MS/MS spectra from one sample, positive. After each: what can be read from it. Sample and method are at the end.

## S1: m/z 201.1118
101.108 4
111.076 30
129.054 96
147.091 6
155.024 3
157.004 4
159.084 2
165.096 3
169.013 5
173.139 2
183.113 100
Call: Ion formula probably C10H17O4+. This scan alone may not settle the call. Much of the strong signal is not assigned to this ion. Retention time: 408 s.

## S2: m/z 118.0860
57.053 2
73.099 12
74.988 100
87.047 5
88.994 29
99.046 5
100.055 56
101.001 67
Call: Ion formula probably C5H12NO2+. This scan alone may not settle the call. Much of the strong signal is not assigned to this ion. Retention time: 358 s.

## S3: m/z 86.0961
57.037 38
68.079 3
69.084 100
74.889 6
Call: The ion is C5H12N+. This scan alone may not settle the call. Much of the strong signal is not assigned to this ion. Retention time: 295 s.

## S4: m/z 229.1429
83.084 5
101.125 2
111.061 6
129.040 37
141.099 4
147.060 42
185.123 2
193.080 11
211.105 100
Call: The ion is C12H21O4+. This scan alone may not settle the call. Much of the strong signal is not assigned to this ion. Retention time: 444 s.

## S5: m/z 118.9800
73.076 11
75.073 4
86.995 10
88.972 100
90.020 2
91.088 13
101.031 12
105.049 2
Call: Likely inorganic or metal-containing ion. This scan alone may not settle the call. Retention time: 461 s.

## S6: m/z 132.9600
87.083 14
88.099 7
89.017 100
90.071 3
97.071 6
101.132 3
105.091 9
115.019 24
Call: Likely inorganic or metal-containing ion. This scan alone may not settle the call. Retention time: 385 s.

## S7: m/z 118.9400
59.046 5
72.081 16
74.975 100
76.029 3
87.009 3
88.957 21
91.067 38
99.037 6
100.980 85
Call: Likely inorganic or metal-containing ion. This scan alone may not settle the call. Retention time: 369 s.

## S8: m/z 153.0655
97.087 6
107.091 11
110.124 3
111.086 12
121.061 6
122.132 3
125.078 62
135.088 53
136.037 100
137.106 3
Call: Ion formula probably C7H9N2O2+. This scan alone may not settle the call. Much of the strong signal is not assigned to this ion. Retention time: 467 s.

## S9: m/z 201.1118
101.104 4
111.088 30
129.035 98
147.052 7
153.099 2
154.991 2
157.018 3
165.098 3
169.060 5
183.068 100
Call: Ion formula probably C10H17O4+. This scan alone may not settle the call. Much of the strong signal is not assigned to this ion. Retention time: 372 s.

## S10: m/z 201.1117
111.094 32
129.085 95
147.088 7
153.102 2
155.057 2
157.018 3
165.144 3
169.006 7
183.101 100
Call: Ion formula probably C10H17O4+. This scan alone may not settle the call. Much of the strong signal is not assigned to this ion. Retention time: 318 s.

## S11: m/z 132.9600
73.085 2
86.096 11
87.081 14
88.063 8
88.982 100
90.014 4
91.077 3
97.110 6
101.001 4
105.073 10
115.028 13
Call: Likely inorganic or metal-containing ion. This scan alone may not settle the call. Retention time: 351 s.

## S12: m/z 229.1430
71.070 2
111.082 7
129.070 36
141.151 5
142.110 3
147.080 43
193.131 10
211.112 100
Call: Ion formula probably C12H21O4+. This scan alone may not settle the call. Much of the strong signal is not assigned to this ion. Retention time: 371 s.

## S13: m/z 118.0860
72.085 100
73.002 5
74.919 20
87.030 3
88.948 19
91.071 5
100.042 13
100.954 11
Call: Ion formula probably C5H12NO2+. Much of the strong signal is not assigned to this ion. Retention time: 332 s.

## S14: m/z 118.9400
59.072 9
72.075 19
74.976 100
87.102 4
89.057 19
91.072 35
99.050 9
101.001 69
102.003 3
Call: Likely inorganic or metal-containing ion. This scan alone may not settle the call. Retention time: 422 s.

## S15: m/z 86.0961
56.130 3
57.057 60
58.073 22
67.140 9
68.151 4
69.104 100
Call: Ion formula probably C5H12N+. Much of the strong signal is not assigned to this ion. Retention time: 297 s.

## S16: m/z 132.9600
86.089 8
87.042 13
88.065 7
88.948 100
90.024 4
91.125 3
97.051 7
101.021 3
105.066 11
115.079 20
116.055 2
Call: Likely inorganic or metal-containing ion. This scan alone may not settle the call. Retention time: 440 s.

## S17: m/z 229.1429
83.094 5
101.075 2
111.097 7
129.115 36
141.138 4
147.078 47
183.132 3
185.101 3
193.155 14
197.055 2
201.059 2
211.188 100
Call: Ion formula probably C12H21O4+. This scan alone may not settle the call. Much of the strong signal is not assigned to this ion. Retention time: 341 s.

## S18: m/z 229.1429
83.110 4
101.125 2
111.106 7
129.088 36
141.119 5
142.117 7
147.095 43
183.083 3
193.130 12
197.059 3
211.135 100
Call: Ion formula probably C12H21O4+. Retention time: 318 s.

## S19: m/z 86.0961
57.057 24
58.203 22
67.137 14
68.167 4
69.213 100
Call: Ion formula probably C5H12N+. This scan alone may not settle the call. Much of the strong signal is not assigned to this ion. Retention time: 294 s.

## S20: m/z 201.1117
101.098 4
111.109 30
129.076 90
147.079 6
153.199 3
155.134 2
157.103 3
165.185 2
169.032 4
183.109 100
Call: Ion formula probably C10H17O4+. This scan alone may not settle the call. Much of the strong signal is not assigned to this ion. Retention time: 444 s.

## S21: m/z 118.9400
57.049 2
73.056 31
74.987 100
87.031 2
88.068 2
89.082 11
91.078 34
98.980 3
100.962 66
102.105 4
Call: Likely inorganic or metal-containing ion. This scan alone may not settle the call. Retention time: 391 s.

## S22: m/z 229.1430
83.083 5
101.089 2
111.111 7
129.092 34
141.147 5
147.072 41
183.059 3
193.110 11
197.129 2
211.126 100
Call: Ion formula probably C12H21O4+. This scan alone may not settle the call. Much of the strong signal is not assigned to this ion. Retention time: 408 s.

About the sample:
Mass spectrometer: LTQ Orbitrap Velos (Thermo Scientific)
Preparation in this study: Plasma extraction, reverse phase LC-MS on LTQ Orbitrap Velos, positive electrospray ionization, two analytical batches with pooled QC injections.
Run type: pooled QC
Study: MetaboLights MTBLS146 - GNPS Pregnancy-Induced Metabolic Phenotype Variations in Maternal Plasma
